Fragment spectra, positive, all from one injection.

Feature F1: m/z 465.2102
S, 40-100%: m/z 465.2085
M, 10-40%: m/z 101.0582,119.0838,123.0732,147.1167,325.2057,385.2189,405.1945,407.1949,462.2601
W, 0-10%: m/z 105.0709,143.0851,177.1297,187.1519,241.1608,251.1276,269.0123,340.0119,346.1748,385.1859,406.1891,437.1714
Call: Best ion formula, uncertain: C22H34NaO9+. A better scan would help confirm this. RT = 4.8 min

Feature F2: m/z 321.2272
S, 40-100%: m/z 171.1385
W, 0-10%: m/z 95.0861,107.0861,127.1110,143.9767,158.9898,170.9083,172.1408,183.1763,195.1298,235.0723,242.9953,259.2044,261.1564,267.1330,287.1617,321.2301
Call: Ion C16H33O6+, likely [M+H]+ of C16H32O6; structure open. A better scan would help confirm this. (p = 0.93). RT = 4.8 min.
Peak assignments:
107.0861 C8H11+
171.1385 C10H19O2+
321.2301 C16H33O6+ (precursor)
Chance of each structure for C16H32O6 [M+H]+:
2-[2-[2-(2-hydroxyethoxy)ethoxy]ethoxy]ethyl octanoate, CCCCCCCC(=O)OCCOCCOCCOCCO, p=0.35
something else, p=0.65

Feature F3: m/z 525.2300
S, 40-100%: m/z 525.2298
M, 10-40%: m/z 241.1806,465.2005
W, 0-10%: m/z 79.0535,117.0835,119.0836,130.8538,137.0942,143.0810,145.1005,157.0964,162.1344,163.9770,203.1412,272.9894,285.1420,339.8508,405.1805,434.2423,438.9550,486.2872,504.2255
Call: Best ion formula, uncertain: C24H38NaO11+. A better scan would help confirm this. RT = 4.8 min

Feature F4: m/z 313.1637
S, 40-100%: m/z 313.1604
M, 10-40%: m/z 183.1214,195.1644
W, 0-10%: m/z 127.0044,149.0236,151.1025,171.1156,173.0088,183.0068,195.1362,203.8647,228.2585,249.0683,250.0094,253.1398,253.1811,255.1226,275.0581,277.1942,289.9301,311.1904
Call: Best ion formula, uncertain: C14H26NaO6+. A better scan would help confirm this. RT = 4.8 min

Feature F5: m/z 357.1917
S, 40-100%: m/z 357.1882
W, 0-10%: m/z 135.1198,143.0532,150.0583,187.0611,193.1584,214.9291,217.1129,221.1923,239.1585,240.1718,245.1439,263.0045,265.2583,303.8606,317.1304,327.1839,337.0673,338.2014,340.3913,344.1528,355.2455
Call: Best ion formula, uncertain: C18H29O7+. This ion alone may not settle the call. RT = 4.8 min

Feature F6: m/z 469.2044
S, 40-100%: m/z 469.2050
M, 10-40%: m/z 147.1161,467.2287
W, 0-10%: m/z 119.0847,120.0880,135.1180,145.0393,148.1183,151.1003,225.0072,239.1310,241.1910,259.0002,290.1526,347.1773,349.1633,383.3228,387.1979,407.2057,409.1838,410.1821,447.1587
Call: Best ion formula, uncertain: C21H34NaO10+. A better scan would help confirm this. RT = 4.9 min

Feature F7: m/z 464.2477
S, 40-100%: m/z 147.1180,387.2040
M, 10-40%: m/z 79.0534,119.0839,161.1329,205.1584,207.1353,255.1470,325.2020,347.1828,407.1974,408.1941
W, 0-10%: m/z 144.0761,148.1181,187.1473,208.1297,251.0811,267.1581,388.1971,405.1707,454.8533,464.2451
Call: Best ion formula, uncertain: C21H38NO10+. A better scan would help confirm this. RT = 4.9 min

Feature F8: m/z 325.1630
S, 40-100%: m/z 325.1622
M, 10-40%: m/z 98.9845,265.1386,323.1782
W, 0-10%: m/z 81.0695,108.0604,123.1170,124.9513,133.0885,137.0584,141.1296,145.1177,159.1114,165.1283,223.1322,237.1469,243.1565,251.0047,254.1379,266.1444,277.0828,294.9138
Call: Best ion formula, uncertain: C15H26NaO6+. A better scan would help confirm this. RT = 4.9 min

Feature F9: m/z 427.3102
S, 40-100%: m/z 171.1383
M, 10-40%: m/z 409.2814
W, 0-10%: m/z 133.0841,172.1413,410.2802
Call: Fragments with one fitting formula: 171.1383 C10H19O2+. Formula candidates: C22H43N4O2S+ (67% of fragment height). RT = 4.9 min

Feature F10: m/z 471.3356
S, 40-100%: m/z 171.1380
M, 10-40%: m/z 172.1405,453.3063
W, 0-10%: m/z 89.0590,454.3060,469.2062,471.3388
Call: Fragments with one fitting formula: 171.1380 C10H19O2+. Formula candidates: C24H47N4O3S+ (59% of fragment height). RT = 4.9 min

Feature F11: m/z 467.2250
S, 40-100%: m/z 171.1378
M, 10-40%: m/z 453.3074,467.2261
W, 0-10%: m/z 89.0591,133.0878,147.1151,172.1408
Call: Best ion formula, uncertain: C22H36NaO9+. A better scan would help confirm this. (p = 0.70). RT = 4.9 min.
Peak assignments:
171.1378 C10H19O2+
467.2261 C22H36NaO9+ (precursor)

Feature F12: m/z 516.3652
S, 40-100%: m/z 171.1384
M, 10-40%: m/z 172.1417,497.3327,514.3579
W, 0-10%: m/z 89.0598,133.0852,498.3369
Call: Fragments with one fitting formula: 171.1384 C10H19O2+. Formula candidates: C26H50N3O7+ (53% of fragment height). RT = 4.9 min

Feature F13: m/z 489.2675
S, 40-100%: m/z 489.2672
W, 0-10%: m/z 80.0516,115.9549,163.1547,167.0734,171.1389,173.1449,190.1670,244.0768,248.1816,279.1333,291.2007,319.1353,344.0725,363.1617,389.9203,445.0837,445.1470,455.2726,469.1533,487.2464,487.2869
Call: Best ion formula, uncertain: C22H42NaO10+. A better scan would help confirm this. RT = 4.9 min

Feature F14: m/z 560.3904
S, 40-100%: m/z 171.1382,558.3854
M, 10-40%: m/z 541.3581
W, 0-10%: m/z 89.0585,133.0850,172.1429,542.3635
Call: Fragments with one fitting formula: 171.1382 C10H19O2+, 89.0585 C4H9O2+. RT = 5.0 min

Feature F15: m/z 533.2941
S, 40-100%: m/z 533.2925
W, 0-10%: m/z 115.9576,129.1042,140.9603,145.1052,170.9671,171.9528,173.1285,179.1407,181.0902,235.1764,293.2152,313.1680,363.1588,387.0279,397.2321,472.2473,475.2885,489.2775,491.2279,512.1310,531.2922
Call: Best ion formula, uncertain: C24H46NaO11+. A better scan would help confirm this. RT = 5.0 min

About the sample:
Source: Homo sapiens
MS platform: maXis
Study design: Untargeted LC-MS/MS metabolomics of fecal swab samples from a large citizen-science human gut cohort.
Material: feces
Extract: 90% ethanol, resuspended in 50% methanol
Clinical group: unhealthy (not otherwise specified)
Dataset: AmericanGut3K dataset
Tags: Fecal
